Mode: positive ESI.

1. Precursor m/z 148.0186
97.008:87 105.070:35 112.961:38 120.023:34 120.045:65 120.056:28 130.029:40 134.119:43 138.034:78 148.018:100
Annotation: Likely metal adduct ion. Elutes at 16.7 min.

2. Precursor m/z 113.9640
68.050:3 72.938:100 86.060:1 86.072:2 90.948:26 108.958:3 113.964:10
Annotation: Probably not a sample metabolite as such: iron adduct ion, FeC2H4NO+. Elutes at 16.8 min.

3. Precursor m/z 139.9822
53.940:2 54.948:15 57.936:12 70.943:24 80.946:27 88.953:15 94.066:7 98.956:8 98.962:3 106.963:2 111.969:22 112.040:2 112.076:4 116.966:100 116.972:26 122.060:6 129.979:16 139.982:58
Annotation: Likely inorganic or metal-containing ion. Elutes at 16.7 min.

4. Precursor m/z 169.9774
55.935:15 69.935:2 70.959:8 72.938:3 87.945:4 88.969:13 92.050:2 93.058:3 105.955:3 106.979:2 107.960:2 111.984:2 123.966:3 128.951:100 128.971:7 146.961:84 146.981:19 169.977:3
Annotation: Likely inorganic or metal-containing ion. Elutes at 16.7 min.

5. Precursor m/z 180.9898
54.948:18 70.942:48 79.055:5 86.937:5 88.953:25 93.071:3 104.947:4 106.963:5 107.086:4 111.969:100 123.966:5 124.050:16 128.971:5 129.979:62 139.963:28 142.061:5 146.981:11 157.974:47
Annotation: Likely inorganic or metal-containing ion. Elutes at 16.9 min.

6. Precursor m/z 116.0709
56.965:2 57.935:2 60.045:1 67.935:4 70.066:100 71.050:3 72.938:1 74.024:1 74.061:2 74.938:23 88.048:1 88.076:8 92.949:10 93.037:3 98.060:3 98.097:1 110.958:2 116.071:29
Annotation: Likely Proline, O=C(O)C1CCCN1 (C5H9NO2, [M+H]+). Class: Carboxylic acids and derivatives. Elutes at 16.8 min.
Chance of each structure for C5H9NO2 [M+H]+: 77% Proline, O=C(O)C1CCCN1; 3% 2-(prop-1-enylamino)acetic acid, CC=CNCC(=O)O; 20% something else
Assigned peaks: 70.066: C4H8N+ pyrrolinium (proline/pyrrolidine immonium); 88.076: C4H10NO+ loss of CO; 116.071: precursor

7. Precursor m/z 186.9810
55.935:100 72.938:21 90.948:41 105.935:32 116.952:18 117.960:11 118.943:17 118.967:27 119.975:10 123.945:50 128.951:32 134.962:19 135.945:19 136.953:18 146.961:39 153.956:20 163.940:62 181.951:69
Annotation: Likely inorganic or metal-containing ion. Elutes at 16.8 min.

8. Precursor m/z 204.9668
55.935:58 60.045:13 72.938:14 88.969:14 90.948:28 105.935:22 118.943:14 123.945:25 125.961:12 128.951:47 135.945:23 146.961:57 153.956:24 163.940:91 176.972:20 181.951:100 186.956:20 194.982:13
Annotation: Likely inorganic or metal-containing ion. Elutes at 16.9 min.

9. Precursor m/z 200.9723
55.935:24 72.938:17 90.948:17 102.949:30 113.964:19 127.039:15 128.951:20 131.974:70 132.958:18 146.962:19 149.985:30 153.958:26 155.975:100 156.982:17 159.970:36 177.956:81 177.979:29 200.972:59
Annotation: Likely inorganic or metal-containing ion. Elutes at 16.9 min.

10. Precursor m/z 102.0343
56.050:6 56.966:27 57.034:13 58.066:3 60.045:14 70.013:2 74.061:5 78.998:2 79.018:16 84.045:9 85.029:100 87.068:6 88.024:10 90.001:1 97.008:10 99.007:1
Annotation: Unknown. Elutes at 16.9 min.

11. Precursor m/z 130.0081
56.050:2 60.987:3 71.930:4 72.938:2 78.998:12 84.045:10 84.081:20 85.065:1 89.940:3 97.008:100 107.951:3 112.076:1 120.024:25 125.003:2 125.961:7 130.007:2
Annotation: Probably not a sample metabolite as such: aluminium adduct ion, AlC3H5NO3+. Elutes at 16.8 min.

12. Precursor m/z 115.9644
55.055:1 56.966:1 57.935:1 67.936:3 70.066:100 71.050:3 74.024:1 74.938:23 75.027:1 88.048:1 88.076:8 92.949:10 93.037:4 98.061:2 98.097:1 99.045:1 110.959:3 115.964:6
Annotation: Probably not a sample metabolite as such: nickel adduct ion, NiC2H4NO+. A better scan would help confirm this. Elutes at 16.8 min.

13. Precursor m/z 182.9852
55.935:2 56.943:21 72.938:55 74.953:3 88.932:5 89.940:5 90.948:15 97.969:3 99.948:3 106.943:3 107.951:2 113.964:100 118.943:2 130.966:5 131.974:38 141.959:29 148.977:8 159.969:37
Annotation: Likely inorganic or metal-containing ion. Elutes at 16.7 min.

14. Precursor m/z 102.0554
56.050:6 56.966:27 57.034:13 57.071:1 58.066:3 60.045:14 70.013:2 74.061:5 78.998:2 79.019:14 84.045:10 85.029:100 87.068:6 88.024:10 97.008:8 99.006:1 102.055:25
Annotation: Ion C4H8NO2+, likely [M+H]+ of C4H7NO2; structure open. Elutes at 16.9 min.
Chance of each structure for C4H7NO2 [M+H]+: 17% Acetoacetamide, CC(=O)CC(N)=O; 83% something else
Assigned peaks: 56.050: C3H6N+ loss of CH2O2; 57.034: C3H5O+ loss of CH3NO; 60.045: C2H6NO+ loss of C2H2O; 74.061: C3H8NO+ loss of CO; 84.045: C4H6NO+ loss of H2O; 85.029: C4H5O2+ loss of NH3; 102.055: precursor

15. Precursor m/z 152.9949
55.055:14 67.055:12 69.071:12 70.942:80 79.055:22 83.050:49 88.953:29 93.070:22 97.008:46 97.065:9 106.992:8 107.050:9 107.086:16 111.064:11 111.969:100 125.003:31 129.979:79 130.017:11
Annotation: Unassigned. Elutes at 16.8 min.

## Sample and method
Sample origin: Homo sapiens
Study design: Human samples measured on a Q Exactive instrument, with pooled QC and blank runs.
Sample metadata: method: Q Exactive
Title: data grenoble-08-06-2020-blabla
MassIVE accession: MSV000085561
